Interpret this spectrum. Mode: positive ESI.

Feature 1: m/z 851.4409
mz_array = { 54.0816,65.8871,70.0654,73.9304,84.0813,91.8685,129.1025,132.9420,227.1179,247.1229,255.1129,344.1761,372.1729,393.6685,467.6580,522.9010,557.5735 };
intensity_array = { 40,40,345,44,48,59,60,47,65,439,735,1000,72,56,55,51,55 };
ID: Small ions: 129.1025 C6H13N2O+, 70.0654 C4H8N+. Commonly read as 70.0654 (proline immonium), though other structures fit. tR 4.1 min.

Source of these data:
Organism listed for the study: Bacteria
Mass spectrometer: Q Exactive
Study design: Cheese-associated bacterial cultures were grown under different levels of iron limitation, with and without added iron, and extracted with methanol to look for siderophores. Cultures of two isolates and a CCA medium series are compared across dilution levels of the medium.
Strain: JB182
Project: Cheese culture extracts 20190516
Accession: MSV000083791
